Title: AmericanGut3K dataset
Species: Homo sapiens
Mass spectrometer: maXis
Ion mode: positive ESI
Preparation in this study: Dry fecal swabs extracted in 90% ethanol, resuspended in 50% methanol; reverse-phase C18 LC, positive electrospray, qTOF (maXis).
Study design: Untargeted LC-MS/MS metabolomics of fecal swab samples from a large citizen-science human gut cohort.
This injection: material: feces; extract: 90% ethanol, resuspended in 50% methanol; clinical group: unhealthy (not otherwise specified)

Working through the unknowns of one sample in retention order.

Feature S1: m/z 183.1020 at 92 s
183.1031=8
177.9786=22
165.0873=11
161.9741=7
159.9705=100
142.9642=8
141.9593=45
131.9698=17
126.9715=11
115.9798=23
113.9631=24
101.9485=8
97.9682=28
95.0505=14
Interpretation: Likely inorganic or metal-containing ion.

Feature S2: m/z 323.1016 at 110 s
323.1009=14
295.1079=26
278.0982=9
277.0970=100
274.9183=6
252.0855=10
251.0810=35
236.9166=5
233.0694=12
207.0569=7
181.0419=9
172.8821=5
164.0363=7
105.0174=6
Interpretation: C18H15N2O4+; most likely C18H14N2O4 as [M+H]+. No structure assigned. A better scan would help confirm this.
Fragment ions: 105.0174 C3H5O4+; 233.0694 C15H9N2O+ loss of C3H6O3; 251.0810 C15H11N2O2+ loss of C3H4O2; 277.0970 C17H13N2O2+ loss of CH2O2; 295.1079 C17H15N2O3+ loss of CO; 323.1009 precursor

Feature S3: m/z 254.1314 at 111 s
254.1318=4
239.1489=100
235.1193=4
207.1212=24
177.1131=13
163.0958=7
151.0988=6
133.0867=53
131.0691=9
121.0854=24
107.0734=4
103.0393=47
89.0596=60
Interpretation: Unknown.

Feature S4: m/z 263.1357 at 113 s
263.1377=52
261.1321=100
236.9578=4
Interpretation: Ion formula probably C12H20N2NaO3+. This ion alone may not settle the call.

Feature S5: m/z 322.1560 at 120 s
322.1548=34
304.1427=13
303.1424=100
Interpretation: Ion formula probably C19H20N3O2+. A better scan would help confirm this.

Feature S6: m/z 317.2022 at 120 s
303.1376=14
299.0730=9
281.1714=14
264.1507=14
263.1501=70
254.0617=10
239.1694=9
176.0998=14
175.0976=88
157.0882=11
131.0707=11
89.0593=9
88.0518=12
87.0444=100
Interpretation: Fragments with one fitting formula: 89.0593 C4H9O2+, 87.0444 C4H7O2+.

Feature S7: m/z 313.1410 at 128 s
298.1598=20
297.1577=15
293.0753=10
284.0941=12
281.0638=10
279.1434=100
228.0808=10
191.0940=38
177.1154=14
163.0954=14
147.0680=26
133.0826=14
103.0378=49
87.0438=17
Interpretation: Fragments with one fitting formula: 103.0378 C4H7O3+, 87.0438 C4H7O2+.

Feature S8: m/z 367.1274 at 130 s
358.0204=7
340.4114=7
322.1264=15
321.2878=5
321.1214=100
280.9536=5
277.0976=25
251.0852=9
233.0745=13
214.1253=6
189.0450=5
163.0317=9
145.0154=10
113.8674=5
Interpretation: Ion formula probably C20H19N2O5+. A better scan would help confirm this.
Fragment ions: 277.0976 C17H13N2O2+ loss of C3H6O3; 321.1214 C19H17N2O3+ loss of CH2O2

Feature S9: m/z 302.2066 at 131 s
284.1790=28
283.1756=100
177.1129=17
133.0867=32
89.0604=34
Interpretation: Reads as magnesium adduct ion (MgC16H31O2Na+).

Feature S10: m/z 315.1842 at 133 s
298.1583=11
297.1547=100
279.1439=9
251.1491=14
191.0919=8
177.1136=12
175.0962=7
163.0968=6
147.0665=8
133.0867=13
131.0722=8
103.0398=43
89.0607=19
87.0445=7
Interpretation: Reads as magnesium adduct ion (MgC15H31O3S+).

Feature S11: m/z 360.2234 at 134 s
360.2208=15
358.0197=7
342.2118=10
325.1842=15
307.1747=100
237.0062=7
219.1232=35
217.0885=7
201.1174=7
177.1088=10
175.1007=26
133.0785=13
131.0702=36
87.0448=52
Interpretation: Mass differences fit H2O to 342.2118, H2O + NH3 to 325.1842. Fragments with one fitting formula: 87.0448 C4H7O2+.

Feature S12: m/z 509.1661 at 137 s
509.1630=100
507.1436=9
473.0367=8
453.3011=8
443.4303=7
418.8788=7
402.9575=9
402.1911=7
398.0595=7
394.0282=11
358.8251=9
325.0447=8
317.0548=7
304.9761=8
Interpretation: Ion formula probably C22H30NaO12+. A better scan would help confirm this.

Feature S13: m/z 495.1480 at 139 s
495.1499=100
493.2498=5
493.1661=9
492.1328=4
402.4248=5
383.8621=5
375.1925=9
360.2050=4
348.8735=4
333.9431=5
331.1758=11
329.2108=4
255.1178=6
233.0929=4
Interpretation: Ion formula probably C19H28KN4O9+. This ion alone may not settle the call.

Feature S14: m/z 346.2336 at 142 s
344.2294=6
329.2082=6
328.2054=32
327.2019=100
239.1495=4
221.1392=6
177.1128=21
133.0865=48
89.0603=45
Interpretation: Ion formula probably C14H34NO8+. The selected precursor is its M+2 isotope peak.

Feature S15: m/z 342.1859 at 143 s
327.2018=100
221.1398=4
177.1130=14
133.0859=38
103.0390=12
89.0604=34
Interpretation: Reads as magnesium adduct ion (MgC18H28N3S+).

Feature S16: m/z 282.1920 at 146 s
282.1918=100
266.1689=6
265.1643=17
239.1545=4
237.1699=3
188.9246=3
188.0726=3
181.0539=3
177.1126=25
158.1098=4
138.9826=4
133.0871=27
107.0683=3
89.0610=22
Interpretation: Composition C12H28NO6+; not identified further. A better scan would help confirm this.

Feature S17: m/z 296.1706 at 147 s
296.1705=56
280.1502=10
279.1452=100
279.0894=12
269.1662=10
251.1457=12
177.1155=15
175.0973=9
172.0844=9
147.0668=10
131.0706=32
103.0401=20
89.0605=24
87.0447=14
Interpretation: Ion formula probably C12H26NO7+. This spectrum alone may not be enough to confirm it.

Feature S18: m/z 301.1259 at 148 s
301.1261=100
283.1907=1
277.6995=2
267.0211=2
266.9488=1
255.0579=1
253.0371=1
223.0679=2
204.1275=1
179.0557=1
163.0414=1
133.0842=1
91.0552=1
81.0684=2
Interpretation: Composition C12H22NaO7+; not identified further. This ion alone may not settle the call.

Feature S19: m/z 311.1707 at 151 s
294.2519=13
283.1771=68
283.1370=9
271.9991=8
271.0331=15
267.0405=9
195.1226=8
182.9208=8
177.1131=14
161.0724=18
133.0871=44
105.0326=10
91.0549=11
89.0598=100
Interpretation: Ion formula probably C13H27O8+.

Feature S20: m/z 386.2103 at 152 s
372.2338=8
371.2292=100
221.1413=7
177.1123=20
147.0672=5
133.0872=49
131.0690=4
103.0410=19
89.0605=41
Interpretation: Reads as magnesium adduct ion (MgC13H34N2O9+).

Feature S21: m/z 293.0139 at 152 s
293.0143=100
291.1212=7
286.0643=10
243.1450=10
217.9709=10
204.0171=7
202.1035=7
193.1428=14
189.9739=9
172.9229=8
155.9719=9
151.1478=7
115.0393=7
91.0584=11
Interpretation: Ion formula probably C9H10N4NaO2S2+. This ion alone may not settle the call.

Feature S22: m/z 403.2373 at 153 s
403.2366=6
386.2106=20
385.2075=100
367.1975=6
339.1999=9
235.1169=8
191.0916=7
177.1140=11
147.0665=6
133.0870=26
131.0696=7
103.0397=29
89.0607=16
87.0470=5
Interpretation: Reads as magnesium adduct ion (MgC14H36N4O6Na+).

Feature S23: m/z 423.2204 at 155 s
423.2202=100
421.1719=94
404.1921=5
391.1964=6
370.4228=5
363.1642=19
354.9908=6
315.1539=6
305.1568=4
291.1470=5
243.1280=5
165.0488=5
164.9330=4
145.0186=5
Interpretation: C26H32ClN2O+; most likely C26H31ClN2O as [M+H]+. No structure assigned.

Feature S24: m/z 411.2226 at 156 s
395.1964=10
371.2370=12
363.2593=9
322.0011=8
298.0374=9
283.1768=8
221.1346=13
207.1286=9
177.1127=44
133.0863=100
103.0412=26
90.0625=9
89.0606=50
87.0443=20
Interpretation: Ion formula probably C18H35O10+.
Fragment ions: 87.0443 C4H7O2+

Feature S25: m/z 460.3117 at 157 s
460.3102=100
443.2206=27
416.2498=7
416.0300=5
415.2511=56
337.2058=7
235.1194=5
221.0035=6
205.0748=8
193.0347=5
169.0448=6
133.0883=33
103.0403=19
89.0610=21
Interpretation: Ion formula probably C20H46NO10+. Likely class: Organooxygen compounds. A better scan would help confirm this.
Fragment ions: 193.0347 C6H9O7+; 415.2511 C18H39O10+ loss of C2H7N; 416.2498 C17H38NO10+ loss of C3H8; 460.3102 precursor

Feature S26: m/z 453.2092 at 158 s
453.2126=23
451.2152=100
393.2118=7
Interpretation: Composition C18H38KO10+; not identified further. This ion alone may not settle the call. Much of the strong signal is not assigned to this ion.

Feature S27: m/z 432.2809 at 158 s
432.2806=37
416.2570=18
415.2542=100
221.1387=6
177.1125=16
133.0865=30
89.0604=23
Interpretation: [M+NH4]+ of C18H38O10, probably Nonaethylene glycol, OCCOCCOCCOCCOCCOCCOCCOCCOCCO. Likely class: Organooxygen compounds.
Candidates for C18H38O10 [M+NH4]+, with the chance of each: Nonaethylene glycol, OCCOCCOCCOCCOCCOCCOCCOCCOCCO, p=87%; none of these, p=13%
Fragment ions: 89.0604 C4H9O2+ (*CCOCCO); 221.1387 C10H21O5+ (*CCOCCOCCOCCOCCO); 415.2542 C18H39O10+ loss of NH3; 432.2806 precursor

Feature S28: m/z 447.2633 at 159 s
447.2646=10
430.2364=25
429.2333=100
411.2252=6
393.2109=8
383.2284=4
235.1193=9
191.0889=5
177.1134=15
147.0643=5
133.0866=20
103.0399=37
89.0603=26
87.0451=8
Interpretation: Fragments with one fitting formula: 89.0603 C4H9O2+. Commonly read as 89.0603 (polyethylene glycol unit), though other structures fit.

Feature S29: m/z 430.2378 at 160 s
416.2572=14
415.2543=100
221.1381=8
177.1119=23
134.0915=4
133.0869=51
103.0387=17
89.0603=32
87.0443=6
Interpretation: Fragments with one fitting formula: 103.0387 C4H7O3+, 89.0603 C4H9O2+, 87.0443 C4H7O2+. Commonly read as 89.0603 (polyethylene glycol unit), though other structures fit.
